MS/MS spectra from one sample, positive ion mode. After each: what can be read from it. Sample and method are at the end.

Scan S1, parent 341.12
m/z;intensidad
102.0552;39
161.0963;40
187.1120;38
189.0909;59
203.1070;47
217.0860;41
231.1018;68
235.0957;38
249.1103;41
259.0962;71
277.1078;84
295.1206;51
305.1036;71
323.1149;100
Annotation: Probably not a sample metabolite as such: calcium adduct ion, CaC14H25N2O3S+. Confidence 0.59. RT 201 s.

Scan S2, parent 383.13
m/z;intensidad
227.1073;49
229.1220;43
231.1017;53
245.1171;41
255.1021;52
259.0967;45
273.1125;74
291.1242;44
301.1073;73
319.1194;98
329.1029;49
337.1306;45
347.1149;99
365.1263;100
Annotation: Probably not a sample metabolite as such: calcium adduct ion, CaC18H28O4Cl+. Confidence 0.62. RT 202 s.

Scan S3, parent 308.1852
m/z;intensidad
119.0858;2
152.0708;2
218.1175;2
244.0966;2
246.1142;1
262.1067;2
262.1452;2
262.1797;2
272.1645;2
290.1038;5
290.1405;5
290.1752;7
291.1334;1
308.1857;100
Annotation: Small ions: 152.0708 C8H10NO2+, 119.0858 C9H11+. No confident formula. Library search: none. RT 202 s.

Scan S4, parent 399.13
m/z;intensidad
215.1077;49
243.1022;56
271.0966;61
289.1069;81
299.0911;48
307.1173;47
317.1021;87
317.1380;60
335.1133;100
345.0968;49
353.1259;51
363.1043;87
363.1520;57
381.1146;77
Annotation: Probably not a sample metabolite as such: calcium adduct ion, CaC15H28O8Na+. Confidence 0.84. RT 203 s.

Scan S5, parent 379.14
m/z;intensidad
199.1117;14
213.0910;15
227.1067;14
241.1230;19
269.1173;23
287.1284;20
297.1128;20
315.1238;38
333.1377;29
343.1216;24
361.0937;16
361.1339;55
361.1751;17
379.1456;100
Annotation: No confident formula. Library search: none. RT 206 s.

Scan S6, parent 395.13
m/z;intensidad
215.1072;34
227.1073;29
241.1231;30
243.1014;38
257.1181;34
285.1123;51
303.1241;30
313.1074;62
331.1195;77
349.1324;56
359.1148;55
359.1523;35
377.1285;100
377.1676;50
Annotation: No confident formula. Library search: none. RT 206 s.

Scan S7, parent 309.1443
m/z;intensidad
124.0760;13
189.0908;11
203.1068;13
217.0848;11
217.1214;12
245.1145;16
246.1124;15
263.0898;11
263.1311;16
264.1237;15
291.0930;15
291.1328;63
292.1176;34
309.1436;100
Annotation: Small ions: 124.0760 C7H10NO+. No confident formula. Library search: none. RT 207 s.

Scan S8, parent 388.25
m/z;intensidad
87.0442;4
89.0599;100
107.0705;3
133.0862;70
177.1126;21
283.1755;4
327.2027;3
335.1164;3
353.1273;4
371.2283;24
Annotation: Small ions: 89.0599 C4H9O2+. Often a marker: 89.0599 (polyethylene glycol unit); isomers are possible. No confident formula. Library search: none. RT 208 s.

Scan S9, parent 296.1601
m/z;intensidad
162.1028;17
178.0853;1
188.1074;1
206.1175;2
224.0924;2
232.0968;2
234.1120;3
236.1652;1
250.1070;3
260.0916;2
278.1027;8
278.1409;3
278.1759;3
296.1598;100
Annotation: Small ions: 162.1028 C9H12N3+. No confident formula. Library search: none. RT 209 s.

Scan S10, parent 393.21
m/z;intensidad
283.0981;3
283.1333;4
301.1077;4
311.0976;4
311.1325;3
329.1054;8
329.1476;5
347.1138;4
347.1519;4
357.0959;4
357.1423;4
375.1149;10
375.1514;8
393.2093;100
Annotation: Probably not a sample metabolite as such: calcium adduct ion, CaC16H37N2O4S+. Confidence 0.70. RT 210 s.

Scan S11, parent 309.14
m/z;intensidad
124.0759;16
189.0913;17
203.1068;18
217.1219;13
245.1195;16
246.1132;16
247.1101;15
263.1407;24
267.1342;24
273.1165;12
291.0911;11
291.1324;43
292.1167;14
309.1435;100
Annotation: Small ions: 124.0759 C7H10NO+. No confident formula. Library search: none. RT 213 s.

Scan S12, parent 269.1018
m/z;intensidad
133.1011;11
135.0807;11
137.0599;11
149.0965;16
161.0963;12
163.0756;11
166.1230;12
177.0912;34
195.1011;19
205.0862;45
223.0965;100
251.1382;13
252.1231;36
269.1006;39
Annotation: Small ions: 149.0965 C10H13O+, 137.0599 C8H9O2+, 135.0807 C9H11O+. No confident formula. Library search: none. RT 214 s.

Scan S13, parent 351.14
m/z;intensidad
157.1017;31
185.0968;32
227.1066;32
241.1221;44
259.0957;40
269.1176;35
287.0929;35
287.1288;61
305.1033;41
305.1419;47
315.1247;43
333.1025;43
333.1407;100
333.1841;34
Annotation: No confident formula. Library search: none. RT 214 s.

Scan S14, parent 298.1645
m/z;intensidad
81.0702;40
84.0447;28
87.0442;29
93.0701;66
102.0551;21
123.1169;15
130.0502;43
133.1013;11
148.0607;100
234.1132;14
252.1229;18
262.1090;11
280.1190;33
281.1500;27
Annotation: Small ions: 148.0607 C5H10NO4+, 130.0502 C5H8NO3+, 123.1169 C9H15+, 102.0551 C4H8NO2+, 93.0701 C7H9+, 87.0442 C4H7O2+, 84.0447 C4H6NO+, 81.0702 C6H9+. Often a marker: 84.0447 (glutamate or glutamine fragment); isomers are possible. No confident formula. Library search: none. RT 215 s.

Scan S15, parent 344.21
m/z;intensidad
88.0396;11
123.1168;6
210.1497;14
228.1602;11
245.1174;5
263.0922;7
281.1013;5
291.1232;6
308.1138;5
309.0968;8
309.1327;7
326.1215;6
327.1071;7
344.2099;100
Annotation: Small ions: 123.1168 C9H15+, 88.0396 C3H6NO2+. No confident formula. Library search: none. RT 216 s.

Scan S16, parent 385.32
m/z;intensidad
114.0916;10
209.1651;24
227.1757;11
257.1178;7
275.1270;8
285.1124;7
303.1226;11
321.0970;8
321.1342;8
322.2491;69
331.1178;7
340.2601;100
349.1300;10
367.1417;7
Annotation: Small ions: 114.0916 C6H12NO+. No confident formula. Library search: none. RT 217 s.

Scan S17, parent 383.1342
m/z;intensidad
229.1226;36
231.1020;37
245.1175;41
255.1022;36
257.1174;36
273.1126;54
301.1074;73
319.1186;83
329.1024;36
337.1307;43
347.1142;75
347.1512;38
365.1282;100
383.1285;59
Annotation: No confident formula. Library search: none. RT 220 s.

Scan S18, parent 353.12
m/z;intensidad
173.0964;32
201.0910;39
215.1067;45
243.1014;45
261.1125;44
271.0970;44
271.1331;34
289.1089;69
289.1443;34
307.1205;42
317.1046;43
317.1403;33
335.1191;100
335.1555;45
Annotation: Probably not a sample metabolite as such: calcium adduct ion, CaC15H25N2O3S+. Confidence 0.66. RT 221 s.

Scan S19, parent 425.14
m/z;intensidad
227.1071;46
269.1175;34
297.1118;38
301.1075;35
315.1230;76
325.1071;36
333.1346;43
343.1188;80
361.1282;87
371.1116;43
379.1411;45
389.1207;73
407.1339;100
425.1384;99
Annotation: Probably not a sample metabolite as such: calcium adduct ion, CaC15H31NO8S+. Confidence 0.70. RT 222 s.

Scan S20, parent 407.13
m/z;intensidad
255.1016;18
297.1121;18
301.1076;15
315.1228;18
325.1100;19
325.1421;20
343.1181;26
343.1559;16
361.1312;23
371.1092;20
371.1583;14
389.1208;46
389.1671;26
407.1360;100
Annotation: Probably not a sample metabolite as such: calcium adduct ion, CaC18H27N2O4S+. Confidence 0.73. RT 223 s.

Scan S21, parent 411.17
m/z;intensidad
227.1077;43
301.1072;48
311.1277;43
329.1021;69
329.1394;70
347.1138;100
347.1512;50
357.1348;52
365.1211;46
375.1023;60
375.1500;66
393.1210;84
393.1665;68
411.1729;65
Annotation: Likely metal adduct ion. Confidence 0.71. RT 224 s.

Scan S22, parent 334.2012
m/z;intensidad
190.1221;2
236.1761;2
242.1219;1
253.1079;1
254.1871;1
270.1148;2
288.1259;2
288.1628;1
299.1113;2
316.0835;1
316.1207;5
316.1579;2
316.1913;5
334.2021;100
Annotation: No confident formula. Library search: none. RT 225 s.

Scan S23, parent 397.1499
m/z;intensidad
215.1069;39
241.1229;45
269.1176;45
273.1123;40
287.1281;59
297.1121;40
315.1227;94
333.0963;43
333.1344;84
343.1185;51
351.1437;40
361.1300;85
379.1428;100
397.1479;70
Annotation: No confident formula. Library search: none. RT 225 s.

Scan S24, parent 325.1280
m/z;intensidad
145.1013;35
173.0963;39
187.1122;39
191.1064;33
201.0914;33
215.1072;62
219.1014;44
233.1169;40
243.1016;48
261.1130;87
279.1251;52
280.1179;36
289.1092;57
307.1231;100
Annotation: No confident formula. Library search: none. RT 226 s.

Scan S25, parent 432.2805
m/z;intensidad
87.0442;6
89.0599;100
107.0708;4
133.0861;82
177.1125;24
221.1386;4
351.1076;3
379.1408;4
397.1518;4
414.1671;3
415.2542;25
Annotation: Small ions: 89.0599 C4H9O2+, 87.0442 C4H7O2+. Often a marker: 89.0599 (polyethylene glycol unit); isomers are possible. No confident formula. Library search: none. RT 226 s.

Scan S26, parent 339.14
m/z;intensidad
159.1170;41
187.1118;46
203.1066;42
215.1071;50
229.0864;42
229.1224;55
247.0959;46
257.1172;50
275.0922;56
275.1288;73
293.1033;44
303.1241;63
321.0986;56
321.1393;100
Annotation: Small ions: 159.1170 C12H15+. No confident formula. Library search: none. RT 227 s.

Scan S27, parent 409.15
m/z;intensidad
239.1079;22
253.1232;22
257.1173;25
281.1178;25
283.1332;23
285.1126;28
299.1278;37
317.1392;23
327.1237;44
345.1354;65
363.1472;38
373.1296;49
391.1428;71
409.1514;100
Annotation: No confident formula. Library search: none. RT 228 s.

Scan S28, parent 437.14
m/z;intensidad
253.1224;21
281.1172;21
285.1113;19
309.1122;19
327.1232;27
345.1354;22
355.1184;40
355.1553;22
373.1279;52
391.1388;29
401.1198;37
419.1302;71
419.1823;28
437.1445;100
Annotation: Likely metal adduct ion. Confidence 0.80. RT 230 s.

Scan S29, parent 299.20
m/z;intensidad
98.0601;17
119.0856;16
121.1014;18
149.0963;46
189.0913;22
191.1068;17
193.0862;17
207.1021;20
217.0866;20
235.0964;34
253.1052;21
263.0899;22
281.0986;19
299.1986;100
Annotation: Small ions: 149.0963 C10H13O+, 121.1014 C9H13+, 119.0856 C9H11+, 98.0601 C5H8NO+. No confident formula. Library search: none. RT 233 s.

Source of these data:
Source given for the study: environmental samples
MS platform: Q Exactive
This injection: method: C18 reverse phase, positive ESI, Q Exactive; material: seawater dissolved organic matter; extract: PPL solid-phase extraction, methanol elution
Title: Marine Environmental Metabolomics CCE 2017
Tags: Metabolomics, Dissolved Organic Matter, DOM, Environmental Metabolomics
